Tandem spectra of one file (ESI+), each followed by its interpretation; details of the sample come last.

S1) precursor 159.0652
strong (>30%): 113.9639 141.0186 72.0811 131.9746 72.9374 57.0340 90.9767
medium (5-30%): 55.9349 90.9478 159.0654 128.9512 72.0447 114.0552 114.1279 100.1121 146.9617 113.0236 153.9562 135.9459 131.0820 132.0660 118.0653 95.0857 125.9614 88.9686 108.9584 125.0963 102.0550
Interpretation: Ion formula C7H11O4+; adduct and structure open. May be an in-source fragment. Much of the strong signal is not assigned to this ion. Observed at 2.0 min.

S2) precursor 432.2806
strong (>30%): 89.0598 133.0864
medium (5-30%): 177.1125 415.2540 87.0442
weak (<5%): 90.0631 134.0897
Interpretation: [M+NH4]+ of C18H38O10, probably Nonaethylene glycol, OCCOCCOCCOCCOCCOCCOCCOCCOCCO. Confidence 0.88. Observed at 2.1 min.
Assigned peaks: 87.0442: C4H7O2+ | 89.0598: C4H9O2+ | 133.0864: C6H13O3+ | 177.1125: C8H17O4+ | 415.2540: C18H39O10+ (loss of NH3)
Ranked candidates for C18H38O10 [M+NH4]+: Nonaethylene glycol, OCCOCCOCCOCCOCCOCCOCCOCCOCCO: 0.88 | none of these: 0.12

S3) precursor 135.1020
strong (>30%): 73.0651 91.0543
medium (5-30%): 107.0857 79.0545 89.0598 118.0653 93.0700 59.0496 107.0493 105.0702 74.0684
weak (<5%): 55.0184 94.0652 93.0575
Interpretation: Mass differences fit C2H6O to 89.0598. By mass alone: 89.0598 C4H9O2+, 73.0651 C4H9O+, 59.0496 C3H7O+. Observed at 2.0 min.

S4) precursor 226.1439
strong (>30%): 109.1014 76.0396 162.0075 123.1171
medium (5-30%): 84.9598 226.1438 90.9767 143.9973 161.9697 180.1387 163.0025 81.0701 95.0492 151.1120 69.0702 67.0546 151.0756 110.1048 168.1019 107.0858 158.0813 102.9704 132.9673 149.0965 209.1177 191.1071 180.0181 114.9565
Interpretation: Likely formula C12H19NO3 ([M+H]+, ion C12H20NO3+). Confidence 0.73. Observed at 2.0 min.
Assigned peaks: 67.0546: C5H7+ | 69.0702: C5H9+ | 76.0396: C2H6NO2+ | 81.0701: C6H9+ | 95.0492: C6H7O+ | 107.0858: C8H11+ | 109.1014: C8H13+ | 123.1171: C9H15+ | 149.0965: C10H13O+ (loss of C2H7NO2) | 151.0756: C9H11O2+ (loss of C3H9NO) | 151.1120: C10H15O+ (loss of C2H5NO2) | 158.0813: C7H12NO3+ (loss of C5H8) | 168.1019: C9H14NO2+ (loss of C3H6O) | 180.1387: C11H18NO+ (loss of CH2O2) | 191.1071: C12H15O2+ (loss of H2O + NH3) | 209.1177: C12H17O3+ (loss of NH3) | 226.1438: precursor

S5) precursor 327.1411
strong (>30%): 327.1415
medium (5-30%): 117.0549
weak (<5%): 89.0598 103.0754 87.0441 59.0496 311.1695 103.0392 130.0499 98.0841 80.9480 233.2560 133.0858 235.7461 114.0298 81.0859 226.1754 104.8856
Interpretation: Ion formula probably C14H24NaO7+. This spectrum alone may not be enough to confirm it. Confidence 0.66. Observed at 2.0 min.
Assigned peaks: 59.0496: C3H7O+ | 87.0441: C4H7O2+ | 89.0598: C4H9O2+ | 103.0392: C4H7O3+ | 103.0754: C5H11O2+ | 117.0549: C5H9O3+ | 133.0858: C6H13O3+ | 327.1415: precursor

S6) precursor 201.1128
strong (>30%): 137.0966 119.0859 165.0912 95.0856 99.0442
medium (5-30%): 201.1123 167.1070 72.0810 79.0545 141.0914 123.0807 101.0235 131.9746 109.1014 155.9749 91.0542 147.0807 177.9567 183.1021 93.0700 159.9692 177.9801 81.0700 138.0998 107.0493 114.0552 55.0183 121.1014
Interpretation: Likely formula C10H16O4 ([M+H]+, ion C10H17O4+). Confidence 0.81. Observed at 2.0 min.
Assigned peaks: 55.0183: C3H3O+ | 79.0545: C6H7+ | 81.0700: C6H9+ | 91.0542: C7H7+ | 93.0700: C7H9+ | 95.0856: C7H11+ | 99.0442: C5H7O2+ | 101.0235: C4H5O3+ | 107.0493: C7H7O+ (loss of C3H10O3) | 109.1014: C8H13+ (loss of C2H4O4) | 119.0859: C9H11+ (loss of CH6O4) | 121.1014: C9H13+ (loss of CH4O4) | 123.0807: C8H11O+ (loss of C2H6O3) | 137.0966: C9H13O+ (loss of CH2O2 + H2O) | 141.0914: C8H13O2+ (loss of C2H4O2) | 147.0807: C10H11O+ (loss of 3 H2O) | 165.0912: C10H13O2+ (loss of 2 H2O) | 183.1021: C10H15O3+ (loss of H2O) | 201.1123: precursor

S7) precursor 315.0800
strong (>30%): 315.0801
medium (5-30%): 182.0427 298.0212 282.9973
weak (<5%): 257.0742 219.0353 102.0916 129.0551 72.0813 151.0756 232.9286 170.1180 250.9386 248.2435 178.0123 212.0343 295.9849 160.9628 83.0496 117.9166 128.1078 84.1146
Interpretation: [M+Na]+ of C10H16N2O8, probably EDTA, O=C(O)CN(CCN(CC(=O)O)CC(=O)O)CC(=O)O. Confidence 0.84. Observed at 2.0 min.
Assigned peaks: 72.0813: C4H10N+ | 83.0496: C5H7O+ | 102.0916: C5H12NO+ | 128.1078: C7H14NO+ | 129.0551: C6H9O3+ | 151.0756: C9H11O2+ | 178.0123: C6H5NNaO4+ | 182.0427: C6H9NNaO4+ | 257.0742: C8H14N2NaO6+ (loss of C2H2O2) | 315.0801: precursor
Ranked candidates for C10H16N2O8 [M+Na]+: EDTA, O=C(O)CN(CCN(CC(=O)O)CC(=O)O)CC(=O)O: 0.84 | none of these: 0.16

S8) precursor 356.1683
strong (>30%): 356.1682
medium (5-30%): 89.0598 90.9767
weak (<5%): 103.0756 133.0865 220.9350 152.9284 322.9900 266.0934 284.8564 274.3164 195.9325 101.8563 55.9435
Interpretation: By mass alone: 133.0865 C6H13O3+, 103.0756 C5H11O2+, 89.0598 C4H9O2+. Observed at 2.1 min.

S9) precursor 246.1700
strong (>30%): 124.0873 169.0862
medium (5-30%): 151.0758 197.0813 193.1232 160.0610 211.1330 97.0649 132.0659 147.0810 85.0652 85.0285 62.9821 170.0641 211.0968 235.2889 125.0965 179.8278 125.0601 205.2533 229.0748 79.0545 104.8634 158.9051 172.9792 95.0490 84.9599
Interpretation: Ion formula probably C12H24NO4+. Confidence 0.85. Observed at 2.2 min.
Assigned peaks: 79.0545: C6H7+ | 85.0285: C4H5O2+ | 85.0652: C5H9O+ | 95.0490: C6H7O+ | 97.0649: C6H9O+ | 125.0601: C7H9O2+ | 125.0965: C8H13O+ | 132.0659: C5H10NO3+ | 147.0810: C10H11O+ (loss of C2H13NO3) | 151.0758: C9H11O2+ (loss of C3H13NO2) | 160.0610: C6H10NO4+ (loss of C6H14) | 169.0862: C9H13O3+ (loss of C3H11NO) | 193.1232: C12H17O2+ (loss of 2 H2O + NH3) | 211.1330: C12H19O3+ (loss of H2O + NH3)

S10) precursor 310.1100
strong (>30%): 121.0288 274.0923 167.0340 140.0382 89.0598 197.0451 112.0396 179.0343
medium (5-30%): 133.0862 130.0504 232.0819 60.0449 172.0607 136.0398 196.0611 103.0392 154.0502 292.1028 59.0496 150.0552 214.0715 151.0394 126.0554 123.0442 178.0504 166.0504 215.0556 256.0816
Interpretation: By mass alone: 172.0607 C7H10NO4+, 154.0502 C7H8NO3+, 133.0862 C6H13O3+, 130.0504 C5H8NO3+, 126.0554 C6H8NO2+, 123.0442 C7H7O2+, 112.0396 C5H6NO2+, 103.0392 C4H7O3+, 89.0598 C4H9O2+, 60.0449 C2H6NO+, 59.0496 C3H7O+. Observed at 2.1 min.

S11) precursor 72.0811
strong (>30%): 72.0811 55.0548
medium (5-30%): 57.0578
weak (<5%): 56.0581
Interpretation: Ion formula probably C4H10N+. Confidence 0.87. Observed at 2.0 min.
Assigned peaks: 55.0548: C4H7+ (loss of NH3) | 72.0811: precursor

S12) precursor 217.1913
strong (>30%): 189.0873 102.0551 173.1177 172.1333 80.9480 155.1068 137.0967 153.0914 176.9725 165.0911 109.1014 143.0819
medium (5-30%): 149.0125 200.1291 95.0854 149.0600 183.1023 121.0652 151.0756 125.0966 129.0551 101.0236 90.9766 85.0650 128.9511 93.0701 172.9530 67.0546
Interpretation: Mass differences fit C2H7N to 172.1333. By mass alone: 172.1333 C9H18NO2+, 109.1014 C8H13+, 102.0551 C4H8NO2+, 95.0854 C7H11+, 85.0650 C5H9O+, 67.0546 C5H7+. Observed at 2.2 min.

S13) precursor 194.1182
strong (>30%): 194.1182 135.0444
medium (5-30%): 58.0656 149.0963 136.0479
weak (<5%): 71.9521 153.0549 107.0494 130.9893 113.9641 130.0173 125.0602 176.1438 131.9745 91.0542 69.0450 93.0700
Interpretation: Likely formula C11H16NO2 ([M]+, ion C11H16NO2+). Confidence 0.83. Observed at 2.1 min.
Assigned peaks: 58.0656: C3H8N+ | 107.0494: C7H7O+ (loss of C4H9NO) | 135.0444: C8H7O2+ (loss of C3H9N) | 149.0963: C10H13O+ (loss of CH3NO) | 194.1182: precursor
Ranked candidates for C11H16NO2 [M]+: (4-carboxyphenyl)methyl-trimethylazanium, C[N+](C)(C)Cc1ccc(C(=O)O)cc1: 0.53 | (3-carboxyphenyl)methyl-trimethylazanium, C[N+](C)(C)Cc1cccc(C(=O)O)c1: 0.06 | none of these: 0.41

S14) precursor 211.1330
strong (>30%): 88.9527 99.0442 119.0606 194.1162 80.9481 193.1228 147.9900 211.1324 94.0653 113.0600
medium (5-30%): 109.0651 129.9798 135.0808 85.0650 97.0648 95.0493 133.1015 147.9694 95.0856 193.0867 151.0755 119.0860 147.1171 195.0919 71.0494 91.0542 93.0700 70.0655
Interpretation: Mass differences fit H2O to 193.1228, CH2O2 + H2O to 147.1171. By mass alone: 147.1171 C11H15+, 135.0808 C9H11O+, 133.1015 C10H13+, 119.0860 C9H11+, 113.0600 C6H9O2+, 109.0651 C7H9O+, 99.0442 C5H7O2+, 97.0648 C6H9O+, 95.0856 C7H11+, 95.0493 C6H7O+, 93.0700 C7H9+, 91.0542 C7H7+, 85.0650 C5H9O+, 71.0494 C4H7O+. Observed at 2.1 min.

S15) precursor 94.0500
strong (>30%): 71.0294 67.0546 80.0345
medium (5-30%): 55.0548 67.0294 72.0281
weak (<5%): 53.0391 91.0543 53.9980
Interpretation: Not annotated. Observed at 2.0 min.

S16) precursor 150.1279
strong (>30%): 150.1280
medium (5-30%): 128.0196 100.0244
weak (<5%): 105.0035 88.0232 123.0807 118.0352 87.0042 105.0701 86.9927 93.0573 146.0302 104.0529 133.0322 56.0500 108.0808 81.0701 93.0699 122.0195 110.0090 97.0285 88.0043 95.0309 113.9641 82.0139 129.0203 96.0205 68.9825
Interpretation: Ion formula probably C10H16N+. Observed at 2.1 min.

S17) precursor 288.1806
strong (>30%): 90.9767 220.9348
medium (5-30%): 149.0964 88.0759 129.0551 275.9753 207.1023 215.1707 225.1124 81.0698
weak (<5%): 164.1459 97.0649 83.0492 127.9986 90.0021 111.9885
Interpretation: By mass alone: 129.0551 C6H9O3+, 88.0759 C4H10NO+, 81.0698 C6H9+. Observed at 2.0 min.

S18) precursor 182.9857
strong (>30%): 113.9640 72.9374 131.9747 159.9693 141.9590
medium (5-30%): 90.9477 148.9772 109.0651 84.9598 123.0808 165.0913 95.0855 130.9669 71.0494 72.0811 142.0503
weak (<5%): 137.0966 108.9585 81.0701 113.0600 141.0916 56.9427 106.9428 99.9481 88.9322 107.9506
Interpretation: Likely inorganic or metal-containing ion. Confidence 0.80. Observed at 2.1 min.

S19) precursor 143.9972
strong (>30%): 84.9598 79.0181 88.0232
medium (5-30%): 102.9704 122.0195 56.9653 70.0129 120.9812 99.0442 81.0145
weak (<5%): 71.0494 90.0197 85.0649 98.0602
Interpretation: By mass alone: 79.0181 C5H3O+. Observed at 2.2 min.

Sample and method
Organism or sample type: Mus musculus
Acquired on: Q Exactive
Time: 10 weeks
Material: blood plasma
Dataset: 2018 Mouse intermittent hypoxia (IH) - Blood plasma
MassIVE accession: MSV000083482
